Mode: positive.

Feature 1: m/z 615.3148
146.057;7 (C7H9NNaO+)
180.102;14 (C10H14NO2+)
202.083;51 (C10H13NNaO2+)
203.087;6
281.162;4 (C16H22N2NaO+)
303.170;6
313.152;100
314.155;18
315.161;4
325.152;46 (C17H22N2NaO3+)
326.155;10
347.128;4
490.230;7
615.314;31 (C33H44N4NaO6+ (precursor))
Tentatively Urobilinogen, CCC1=C(C)C(Cc2[nH]c(Cc3[nH]c(CC4NC(=O)C(C)=C4CC)c(C)c3CCC(=O)O)c(CCC(=O)O)c2C)NC1=O (C33H44N4O6, [M+Na]+). Likely class: Tetrapyrroles and derivatives. Confidence 0.56. RT = 332 s.
Candidates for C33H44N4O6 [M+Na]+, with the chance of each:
  Urobilinogen, CCC1=C(C)C(Cc2[nH]c(Cc3[nH]c(CC4NC(=O)C(C)=C4CC)c(C)c3CCC(=O)O)c(CCC(=O)O)c2C)NC1=O, p=56%
  CCC1=C(C)C(Cc2[nH]c(Cc3[nH]c(CC4NC(=O)C(CC)=C4C)c(C)c3CCC(=O)O)c(CCC(=O)O)c2C)NC1=O, p=16%
  not listed, p=28%

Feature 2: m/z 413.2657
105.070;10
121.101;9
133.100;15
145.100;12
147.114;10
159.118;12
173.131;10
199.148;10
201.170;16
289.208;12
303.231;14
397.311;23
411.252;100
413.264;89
Ion C24H38NaO4+, likely [M+Na]+ of C24H38O4; structure open. RT = 339 s

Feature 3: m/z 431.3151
107.083;22
109.102;24 (C8H13+)
133.101;32 (C10H13+)
148.006;21
159.116;39 (C12H15+)
161.133;22
171.116;23 (C13H15+)
197.129;27
211.148;22 (C16H19+)
367.298;25 (C26H39O+ loss of CH2O2 + H2O)
395.294;100 (C27H39O2+ loss of 2 H2O)
396.297;28
413.308;73
414.309;32
Composition C27H43O4+; not identified further. This scan alone may not settle the call. Confidence 0.98. RT = 340 s

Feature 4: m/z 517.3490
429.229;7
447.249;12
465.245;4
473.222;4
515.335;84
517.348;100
Ion formula probably C31H49O6+. This scan alone may not settle the call. RT = 360 s

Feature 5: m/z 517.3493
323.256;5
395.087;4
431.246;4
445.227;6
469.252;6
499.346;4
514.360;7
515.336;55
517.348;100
Ion formula probably C31H49O6+. This scan alone may not settle the call. RT = 362 s

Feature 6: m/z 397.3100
95.084;21 (C7H11+)
107.084;22 (C8H11+)
119.085;38 (C9H11+)
133.101;37 (C10H13+)
145.101;38 (C11H13+)
147.116;40 (C11H15+)
159.117;47 (C12H15+)
161.132;30 (C12H17+)
173.130;29
213.164;34
227.178;21 (C17H23+)
241.196;23
255.210;25 (C19H27+)
397.309;100 (C27H41O2+ (precursor))
Ion C27H41O2+, likely [M+H-2H2O]+ of C27H44O4; structure open. Confidence 0.78. RT = 377 s

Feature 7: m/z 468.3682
145.099;7
159.116;10 (C12H15+)
173.131;8 (C13H17+)
199.149;7
213.164;7
227.177;8
255.210;7 (C19H27+)
287.195;8
397.310;100 (C27H41O2+ loss of H9NO3)
398.313;33
399.322;12
413.299;7
415.319;10 (C27H43O3+ loss of 2 H2O + NH3)
449.262;8
Likely trihydroxycholestanoic acid, CC(CCCC(C)C1CCC2C3C(O)CC4CC(O)CCC4(C)C3CC(O)C12C)C(=O)O or a close isomer (C27H46O5, [M+NH4]+). Likely class: Steroids and steroid derivatives. This scan alone may not settle the call. Confidence 0.76. RT = 377 s.
Candidates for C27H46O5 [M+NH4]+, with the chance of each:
  trihydroxycholestanoic acid, CC(CCCC(C)C1CCC2C3C(O)CC4CC(O)CCC4(C)C3CC(O)C12C)C(=O)O, p=10%
  CCCC1C(O)C2C(CC(O)C3(C)C(C(C)CCC(=O)O)CCC23)C2(C)CCC(O)CC12, p=6%
  1beta,3alpha,7alpha-trihydroxy-5beta-cholestan-26-oic acid, CC(CCCC(C)C1CCC2C3C(O)CC4CC(O)CC(O)C4(C)C3CCC12C)C(=O)O, p=5%
  CC(CCCC(C)C1CC(O)C2C3C(O)CC4CC(O)CCC4(C)C3CCC12C)C(=O)O, p=4%
  not listed, p=75%

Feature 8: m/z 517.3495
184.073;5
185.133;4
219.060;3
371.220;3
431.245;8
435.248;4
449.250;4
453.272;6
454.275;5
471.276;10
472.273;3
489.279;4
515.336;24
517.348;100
Ion formula probably C29H50NaO6+. This scan alone may not settle the call. RT = 381 s

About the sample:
Species: Acinonyx jubatus
Acquired on: maXis
This injection: method: C18 positive ESI maXis; time: DAY 2; material: feces; health: healthy; treatment: diet change to new meat diet
Data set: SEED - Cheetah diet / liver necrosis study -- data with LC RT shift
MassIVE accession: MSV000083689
